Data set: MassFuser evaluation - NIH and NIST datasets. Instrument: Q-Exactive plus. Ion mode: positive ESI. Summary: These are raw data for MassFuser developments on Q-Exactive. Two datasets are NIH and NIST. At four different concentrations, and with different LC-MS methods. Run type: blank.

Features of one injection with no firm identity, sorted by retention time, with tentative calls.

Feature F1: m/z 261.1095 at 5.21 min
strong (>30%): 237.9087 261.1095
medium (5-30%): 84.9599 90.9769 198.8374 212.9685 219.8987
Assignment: Reads as inorganic or metal-containing ion. Confidence 0.80.

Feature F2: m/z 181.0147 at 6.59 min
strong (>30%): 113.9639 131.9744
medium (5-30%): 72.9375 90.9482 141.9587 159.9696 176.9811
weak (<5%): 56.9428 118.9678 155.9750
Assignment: Reads as inorganic or metal-containing ion. Confidence 0.80.

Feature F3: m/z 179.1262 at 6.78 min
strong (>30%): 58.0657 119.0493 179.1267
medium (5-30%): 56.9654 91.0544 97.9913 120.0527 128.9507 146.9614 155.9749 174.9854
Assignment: Ion formula C11H16NO+; adduct and structure open. The selected precursor is its M+1 isotope peak. Confidence 0.98.

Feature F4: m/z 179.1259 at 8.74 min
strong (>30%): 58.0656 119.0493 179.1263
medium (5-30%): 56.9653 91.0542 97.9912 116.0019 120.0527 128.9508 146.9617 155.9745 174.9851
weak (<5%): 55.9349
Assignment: Ion formula C11H16NO+; adduct and structure open. The selected precursor is its M+1 isotope peak. Confidence 0.95.

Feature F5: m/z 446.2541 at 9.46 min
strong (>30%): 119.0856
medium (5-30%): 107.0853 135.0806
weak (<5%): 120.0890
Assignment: Likely formula C25H32O6 ([M+NH4]+, ion C25H36NO6+). Confidence 0.90.
Annotated peaks: m/z 135.0806 C9H11O+ | m/z 119.0856 C9H11+ | m/z 107.0853 C8H11+
Ranked candidates for C25H32O6 [M+NH4]+: Cc1ccc(C2OC(C(O)CO)C3OC(c4ccc(C)c(C)c4)OC(C)C3O2)cc1C: 0.13 | Cc1ccc(C2OC3COC(c4ccc(C(C)C)cc4)OC3C(C(O)CO)O2)cc1C: 0.09 | Cc1ccc(C2OCC3OC(c4ccc(C(C)C)cc4)OC(C(O)CO)C3O2)cc1C: 0.05 | something else: 0.73

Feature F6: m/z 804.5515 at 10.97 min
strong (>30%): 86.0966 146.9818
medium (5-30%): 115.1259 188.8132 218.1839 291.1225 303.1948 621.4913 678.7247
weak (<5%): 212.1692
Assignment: Likely formula C44H80NO8P ([M+Na]+, ion C44H80NNaO8P+). Class: Glycerophospholipids. Confidence 0.90.
Annotated peaks: m/z 621.4913 C41H65O4+ | m/z 291.1225 C16H19O5+ | m/z 146.9818 C2H5NaO4P+ | m/z 86.0966 C5H12N+

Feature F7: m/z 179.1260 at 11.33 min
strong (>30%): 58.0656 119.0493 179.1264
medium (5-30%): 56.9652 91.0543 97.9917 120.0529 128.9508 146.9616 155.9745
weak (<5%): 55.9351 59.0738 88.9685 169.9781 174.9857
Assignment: [M]+ of C11H16NO, probably trimethyl(phenacyl)azanium, C[N+](C)(C)CC(=O)c1ccccc1. The selected precursor is its M+1 isotope peak. Confidence 0.72.

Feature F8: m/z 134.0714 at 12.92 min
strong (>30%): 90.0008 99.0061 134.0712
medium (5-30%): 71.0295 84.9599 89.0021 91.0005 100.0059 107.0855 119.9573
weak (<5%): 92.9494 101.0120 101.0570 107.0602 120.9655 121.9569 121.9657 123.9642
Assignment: Best ion formula, uncertain: C7H8N3+. The call may need more than this one scan. Much of the strong signal is not assigned to this ion.

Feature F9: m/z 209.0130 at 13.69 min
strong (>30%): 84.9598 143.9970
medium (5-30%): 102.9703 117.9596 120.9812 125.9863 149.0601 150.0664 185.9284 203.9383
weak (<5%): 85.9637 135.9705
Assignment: Reads as inorganic or metal-containing ion. Confidence 0.80.

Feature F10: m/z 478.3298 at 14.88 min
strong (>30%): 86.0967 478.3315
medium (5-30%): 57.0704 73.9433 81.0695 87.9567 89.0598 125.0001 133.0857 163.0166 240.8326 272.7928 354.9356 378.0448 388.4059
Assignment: Likely the lipid LPC 16:0 (C24H50NO7P, [M+H-H2O]+). Confidence 0.89.
Annotated peaks: m/z 478.3315 precursor | m/z 163.0166 C5H8O4P+ | m/z 125.0001 C2H6O4P+ | m/z 86.0967 C5H12N+ | m/z 81.0695 C6H9+ | m/z 57.0704 C4H9+

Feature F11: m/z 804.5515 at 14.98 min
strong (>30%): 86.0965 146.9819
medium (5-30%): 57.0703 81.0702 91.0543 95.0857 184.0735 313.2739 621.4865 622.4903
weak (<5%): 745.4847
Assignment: Likely formula C44H80NO8P ([M+Na]+, ion C44H80NNaO8P+). Class: Glycerophospholipids. Confidence 0.74.
Annotated peaks: m/z 313.2739 C19H37O3+ | m/z 146.9819 C2H5NaO4P+ | m/z 95.0857 C7H11+ | m/z 91.0543 C7H7+ | m/z 86.0965 C5H12N+ | m/z 81.0702 C6H9+ | m/z 57.0703 C4H9+

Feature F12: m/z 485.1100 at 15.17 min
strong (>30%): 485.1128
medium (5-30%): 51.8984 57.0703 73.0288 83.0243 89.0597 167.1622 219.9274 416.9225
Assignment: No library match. No confident formula.

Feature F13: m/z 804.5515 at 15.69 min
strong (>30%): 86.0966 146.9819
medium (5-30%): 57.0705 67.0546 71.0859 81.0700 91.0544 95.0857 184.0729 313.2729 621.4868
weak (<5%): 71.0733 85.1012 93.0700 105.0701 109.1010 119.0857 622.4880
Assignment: Likely formula C44H80NO8P ([M+Na]+, ion C44H80NNaO8P+). Class: Glycerophospholipids. Confidence 0.75.
Annotated peaks: m/z 313.2729 C19H37O3+ | m/z 146.9819 C2H5NaO4P+ | m/z 119.0857 C9H11+ | m/z 105.0701 C8H9+ | m/z 95.0857 C7H11+ | m/z 93.0700 C7H9+ | m/z 91.0544 C7H7+ | m/z 86.0966 C5H12N+ | m/z 81.0700 C6H9+ | m/z 71.0859 C5H11+ | m/z 67.0546 C5H7+ | m/z 57.0705 C4H9+

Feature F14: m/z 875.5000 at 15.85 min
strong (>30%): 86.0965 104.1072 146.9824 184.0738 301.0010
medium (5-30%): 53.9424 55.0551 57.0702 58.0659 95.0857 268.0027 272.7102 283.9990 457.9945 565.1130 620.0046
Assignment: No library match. No confident formula.

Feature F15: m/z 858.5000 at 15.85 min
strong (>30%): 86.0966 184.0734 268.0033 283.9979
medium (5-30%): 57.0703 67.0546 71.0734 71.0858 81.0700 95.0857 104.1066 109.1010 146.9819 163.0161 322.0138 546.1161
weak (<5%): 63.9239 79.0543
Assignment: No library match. No confident formula.
